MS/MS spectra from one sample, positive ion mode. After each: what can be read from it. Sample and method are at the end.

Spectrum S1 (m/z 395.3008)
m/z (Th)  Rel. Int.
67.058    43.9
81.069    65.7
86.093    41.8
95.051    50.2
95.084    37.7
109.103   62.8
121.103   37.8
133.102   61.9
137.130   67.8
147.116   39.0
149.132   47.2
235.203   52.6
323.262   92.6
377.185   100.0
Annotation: By mass alone: 149.132 C11H17+, 133.102 C10H13+. Retention time: 13.5 min.

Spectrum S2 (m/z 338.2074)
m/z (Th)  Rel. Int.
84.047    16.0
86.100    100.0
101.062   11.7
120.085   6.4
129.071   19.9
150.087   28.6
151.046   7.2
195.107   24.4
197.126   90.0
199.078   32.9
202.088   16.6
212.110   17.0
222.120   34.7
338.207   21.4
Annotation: Composition C17H28N3O4+; not identified further. Another ion of the same compound would help confirm this. Retention time: 13.3 min.

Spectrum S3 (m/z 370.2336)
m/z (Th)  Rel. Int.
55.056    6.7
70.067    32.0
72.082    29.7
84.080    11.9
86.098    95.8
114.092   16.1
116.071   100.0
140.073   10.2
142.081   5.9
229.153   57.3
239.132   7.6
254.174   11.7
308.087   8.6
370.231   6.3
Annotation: Composition C18H32N3O5+; not identified further. A better scan would help confirm this. Retention time: 13.4 min.

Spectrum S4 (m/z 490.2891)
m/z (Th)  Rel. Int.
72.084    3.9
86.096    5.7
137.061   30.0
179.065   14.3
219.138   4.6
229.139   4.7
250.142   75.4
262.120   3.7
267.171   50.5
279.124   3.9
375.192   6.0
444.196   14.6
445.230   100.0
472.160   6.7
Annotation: Best ion formula, uncertain: C26H40N3O6+. Estimated probability 0.55. Retention time: 13.5 min.
Annotated peaks: 86.096 = C5H12N+; 137.061 = C8H9O2+; 219.138 = C14H19O2+; 267.171 = C14H23N2O3+; 375.192 = C20H27N2O5+

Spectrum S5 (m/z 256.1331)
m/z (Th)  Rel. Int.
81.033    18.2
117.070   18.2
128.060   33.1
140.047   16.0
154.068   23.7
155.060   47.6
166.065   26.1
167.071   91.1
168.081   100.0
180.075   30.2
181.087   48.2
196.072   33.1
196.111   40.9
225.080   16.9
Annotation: Likely formula C16H17NO2 ([M+H]+, ion C16H18NO2+). Much of the strong signal is not assigned to this ion. Retention time: 13.5 min.

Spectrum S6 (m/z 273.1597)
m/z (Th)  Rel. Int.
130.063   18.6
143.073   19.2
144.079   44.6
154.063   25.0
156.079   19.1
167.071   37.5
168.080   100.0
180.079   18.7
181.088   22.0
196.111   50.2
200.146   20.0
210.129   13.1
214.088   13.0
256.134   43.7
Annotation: Composition C16H21N2O2+; not identified further. Another ion of the same compound would help confirm this. Retention time: 13.5 min.

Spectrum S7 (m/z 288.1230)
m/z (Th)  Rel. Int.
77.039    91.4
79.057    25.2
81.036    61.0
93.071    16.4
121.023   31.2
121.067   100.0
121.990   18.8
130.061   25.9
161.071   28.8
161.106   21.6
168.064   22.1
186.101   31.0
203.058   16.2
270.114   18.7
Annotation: Likely formula C16H17NO4 ([M+H]+, ion C16H18NO4+). Much of the strong signal is not assigned to this ion. Retention time: 13.5 min.

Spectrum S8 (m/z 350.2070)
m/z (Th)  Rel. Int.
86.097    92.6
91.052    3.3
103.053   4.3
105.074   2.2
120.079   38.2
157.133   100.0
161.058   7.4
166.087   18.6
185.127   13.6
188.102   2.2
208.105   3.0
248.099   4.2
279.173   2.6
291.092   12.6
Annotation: Best ion formula, uncertain: C18H28N3O4+. The call may need more than this one scan. Estimated probability 0.53. Retention time: 13.3 min.
Annotated peaks: 86.097 = C5H12N+; 166.087 = C9H12NO2+

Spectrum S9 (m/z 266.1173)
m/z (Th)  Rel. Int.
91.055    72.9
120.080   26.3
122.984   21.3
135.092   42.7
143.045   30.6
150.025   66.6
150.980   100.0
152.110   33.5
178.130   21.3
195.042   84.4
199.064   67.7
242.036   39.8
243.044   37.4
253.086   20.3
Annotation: Best ion formula, uncertain: C17H16NO2+. Much of the strong signal is not assigned to this ion. Retention time: 13.4 min.

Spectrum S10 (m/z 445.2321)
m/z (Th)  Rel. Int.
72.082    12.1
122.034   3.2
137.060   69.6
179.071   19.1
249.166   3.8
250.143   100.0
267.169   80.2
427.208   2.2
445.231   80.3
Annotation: Tentatively JBIR-94, COc1cc(CCC(=O)NCCCCNC(=O)CCc2ccc(O)c(OC)c2)ccc1O (C24H32N2O6, [M+H]+). Estimated probability 0.69. Retention time: 13.5 min.
Annotated peaks: 137.060 = C8H9O2+; 179.071 = C10H11O3+; 250.143 = C14H20NO3+; 267.169 = C14H23N2O3+; 445.231 = C24H33N2O6+ (precursor)
Candidates for C24H32N2O6 [M+H]+, with the chance of each: 69% JBIR-94, COc1cc(CCC(=O)NCCCCNC(=O)CCc2ccc(O)c(OC)c2)ccc1O; 31% other

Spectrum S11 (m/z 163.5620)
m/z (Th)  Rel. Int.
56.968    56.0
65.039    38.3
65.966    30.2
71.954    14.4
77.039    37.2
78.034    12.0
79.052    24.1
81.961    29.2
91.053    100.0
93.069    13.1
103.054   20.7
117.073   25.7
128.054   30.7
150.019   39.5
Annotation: No confident match or formula. Retention time: 13.4 min.

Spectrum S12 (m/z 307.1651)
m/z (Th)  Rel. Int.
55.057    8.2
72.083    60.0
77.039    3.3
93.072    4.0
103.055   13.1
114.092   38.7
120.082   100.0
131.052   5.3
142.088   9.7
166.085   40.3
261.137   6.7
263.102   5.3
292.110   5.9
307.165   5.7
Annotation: By mass alone: 120.082 C8H10N+, 103.055 C8H7+. Often a marker: 120.082 (phenylalanine immonium); isomers are possible. Retention time: 13.4 min.

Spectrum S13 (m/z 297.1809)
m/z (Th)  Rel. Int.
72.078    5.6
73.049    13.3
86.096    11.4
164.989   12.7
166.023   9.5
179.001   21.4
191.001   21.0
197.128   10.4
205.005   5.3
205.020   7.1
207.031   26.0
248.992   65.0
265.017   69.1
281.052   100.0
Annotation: Likely siloxane background ion. Estimated probability 0.95. Retention time: 13.4 min.

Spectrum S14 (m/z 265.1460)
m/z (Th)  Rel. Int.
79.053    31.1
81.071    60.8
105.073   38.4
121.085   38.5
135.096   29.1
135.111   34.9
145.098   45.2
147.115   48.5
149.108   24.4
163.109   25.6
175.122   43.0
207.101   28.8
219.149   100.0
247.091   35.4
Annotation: By mass alone: 121.085 C5H13O3+, 81.071 C6H9+. Retention time: 13.4 min.

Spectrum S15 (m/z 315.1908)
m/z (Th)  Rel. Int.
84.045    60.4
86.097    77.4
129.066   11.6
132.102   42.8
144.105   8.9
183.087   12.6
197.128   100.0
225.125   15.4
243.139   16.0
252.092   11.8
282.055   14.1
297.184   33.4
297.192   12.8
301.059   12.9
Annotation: Likely formula C15H26N2O5 ([M+H]+, ion C15H27N2O5+). Estimated probability 0.74. Retention time: 13.4 min.
Annotated peaks: 84.045 = C4H6NO+; 86.097 = C5H12N+; 129.066 = C5H9N2O2+; 132.102 = C6H14NO2+; 197.128 = C10H17N2O2+; 225.125 = C11H17N2O3+ loss of C4H10O2

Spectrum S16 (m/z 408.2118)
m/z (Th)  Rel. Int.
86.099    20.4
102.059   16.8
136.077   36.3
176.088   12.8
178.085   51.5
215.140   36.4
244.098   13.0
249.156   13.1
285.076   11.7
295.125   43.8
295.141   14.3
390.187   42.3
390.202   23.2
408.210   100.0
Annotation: Best ion formula, uncertain: C20H30N3O6+. Estimated probability 0.57. Retention time: 13.4 min.
Annotated peaks: 136.077 = C8H10NO+; 178.085 = C10H12NO2+; 215.140 = C10H19N2O3+; 244.098 = C14H14NO3+; 295.141 = C15H21NO5+•; 390.202 = C20H28N3O5+ loss of H2O; 408.210 = C20H30N3O6+ (precursor)
Candidates for C20H29N3O6 [M+H]+, with the chance of each: 7% COC(=O)C(C)NC(=O)C(NC(=O)C(Cc1ccc(O)cc1)NC(C)=O)C(C)C; 3% Leu-Glu-Phe, CC(C)CC(N)C(=O)NC(CCC(=O)O)C(=O)NC(Cc1ccccc1)C(=O)O; 90% other

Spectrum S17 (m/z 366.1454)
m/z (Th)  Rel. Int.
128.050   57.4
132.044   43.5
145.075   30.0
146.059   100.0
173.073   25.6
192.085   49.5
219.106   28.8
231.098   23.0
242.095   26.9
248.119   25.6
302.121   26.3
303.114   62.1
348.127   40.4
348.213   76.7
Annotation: By mass alone: 128.050 C9H6N+. Retention time: 13.5 min.

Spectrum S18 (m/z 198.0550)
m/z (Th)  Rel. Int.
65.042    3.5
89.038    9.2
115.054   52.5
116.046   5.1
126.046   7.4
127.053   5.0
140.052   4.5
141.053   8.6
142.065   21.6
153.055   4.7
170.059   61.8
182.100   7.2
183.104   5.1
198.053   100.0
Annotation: By mass alone: 142.065 C10H8N+, 89.038 C7H5+. Retention time: 13.5 min.

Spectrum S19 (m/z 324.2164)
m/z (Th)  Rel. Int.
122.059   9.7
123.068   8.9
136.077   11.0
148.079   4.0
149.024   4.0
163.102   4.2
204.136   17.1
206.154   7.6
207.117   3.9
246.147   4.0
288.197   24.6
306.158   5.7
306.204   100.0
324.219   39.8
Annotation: Precursor loses 2 H2O to 288.197. By mass alone: 136.077 C8H10NO+. Retention time: 13.5 min.

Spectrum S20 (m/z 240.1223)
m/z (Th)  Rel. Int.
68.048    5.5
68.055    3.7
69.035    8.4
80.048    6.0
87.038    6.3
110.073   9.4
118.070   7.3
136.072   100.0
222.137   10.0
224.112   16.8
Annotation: Candidate ion formulas, none certain: C12H18NO4+, score 0.31. Retention time: 13.4 min.

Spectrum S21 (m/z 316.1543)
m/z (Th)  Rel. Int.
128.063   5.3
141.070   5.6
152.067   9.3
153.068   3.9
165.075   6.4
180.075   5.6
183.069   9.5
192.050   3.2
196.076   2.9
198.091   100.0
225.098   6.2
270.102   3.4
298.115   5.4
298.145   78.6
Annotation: Likely formula C18H21NO4 ([M+H]+, ion C18H22NO4+). Estimated probability 0.75. Retention time: 13.5 min.
Annotated peaks: 141.070 = C11H9+; 198.091 = C13H12NO+; 298.145 = C18H20NO3+ loss of H2O

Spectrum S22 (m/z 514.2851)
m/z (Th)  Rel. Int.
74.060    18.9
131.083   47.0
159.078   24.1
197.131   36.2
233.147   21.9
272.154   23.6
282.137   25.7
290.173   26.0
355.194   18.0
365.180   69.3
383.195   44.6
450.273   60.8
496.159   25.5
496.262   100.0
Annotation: By mass alone: 74.060 C3H8NO+. Retention time: 13.4 min.

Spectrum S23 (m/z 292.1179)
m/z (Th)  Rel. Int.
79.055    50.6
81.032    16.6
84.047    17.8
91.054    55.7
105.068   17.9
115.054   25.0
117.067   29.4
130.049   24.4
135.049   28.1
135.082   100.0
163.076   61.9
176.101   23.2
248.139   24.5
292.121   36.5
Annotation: Likely formula C15H17NO5 ([M+H]+, ion C15H18NO5+). Estimated probability 0.83. Retention time: 13.4 min.
Annotated peaks: 79.055 = C6H7+; 91.054 = C7H7+; 115.054 = C9H7+; 130.049 = C5H8NO3+; 135.082 = C9H11O+; 163.076 = C10H11O2+; 292.121 = C15H18NO5+ (precursor)

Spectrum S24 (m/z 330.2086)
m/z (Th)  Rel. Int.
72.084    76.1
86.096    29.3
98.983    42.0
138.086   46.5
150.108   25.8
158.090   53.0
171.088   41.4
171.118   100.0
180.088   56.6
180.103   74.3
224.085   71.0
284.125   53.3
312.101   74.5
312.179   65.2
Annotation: Best ion formula, uncertain: C16H29N2O5+. The selected precursor is its M+1 isotope peak. Retention time: 13.4 min.

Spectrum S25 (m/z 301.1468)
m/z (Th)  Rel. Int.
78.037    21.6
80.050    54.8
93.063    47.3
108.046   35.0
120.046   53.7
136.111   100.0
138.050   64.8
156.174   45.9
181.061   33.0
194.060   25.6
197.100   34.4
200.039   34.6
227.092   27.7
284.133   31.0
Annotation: By mass alone: 80.050 C5H6N+. Retention time: 13.5 min.

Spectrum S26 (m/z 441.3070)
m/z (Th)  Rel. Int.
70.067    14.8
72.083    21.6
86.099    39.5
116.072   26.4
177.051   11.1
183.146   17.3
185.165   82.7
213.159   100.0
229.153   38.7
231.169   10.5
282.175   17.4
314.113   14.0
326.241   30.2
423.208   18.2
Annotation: Best ion formula, uncertain: C22H41N4O5+. The call may need more than this one scan. Retention time: 13.5 min.

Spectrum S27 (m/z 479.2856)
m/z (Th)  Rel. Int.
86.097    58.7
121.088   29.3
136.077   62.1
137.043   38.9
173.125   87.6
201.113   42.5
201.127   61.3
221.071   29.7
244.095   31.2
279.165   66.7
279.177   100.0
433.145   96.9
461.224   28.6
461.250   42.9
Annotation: By mass alone: 136.077 C8H10NO+, 86.097 C5H12N+. Often a marker: 136.077 (tyrosine immonium), 86.097 (leucine or isoleucine immonium); isomers are possible. Retention time: 13.4 min.

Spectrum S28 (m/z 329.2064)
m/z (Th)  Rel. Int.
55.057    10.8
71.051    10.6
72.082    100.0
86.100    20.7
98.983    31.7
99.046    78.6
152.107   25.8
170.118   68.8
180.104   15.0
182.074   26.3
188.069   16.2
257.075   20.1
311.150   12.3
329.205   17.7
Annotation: Likely formula C16H28N2O5 ([M+H]+, ion C16H29N2O5+). Retention time: 13.4 min.

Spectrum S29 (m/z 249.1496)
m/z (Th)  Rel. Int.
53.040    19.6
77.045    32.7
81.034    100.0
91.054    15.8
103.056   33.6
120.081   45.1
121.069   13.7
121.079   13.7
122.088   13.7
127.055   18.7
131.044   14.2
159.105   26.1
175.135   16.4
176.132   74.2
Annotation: Not annotated. Retention time: 13.4 min.

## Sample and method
Source given for the study: vinegar
Mass spectrometer: Agilent 5977B,  TripleTOF5600
Material: commercial vinegar
Dataset: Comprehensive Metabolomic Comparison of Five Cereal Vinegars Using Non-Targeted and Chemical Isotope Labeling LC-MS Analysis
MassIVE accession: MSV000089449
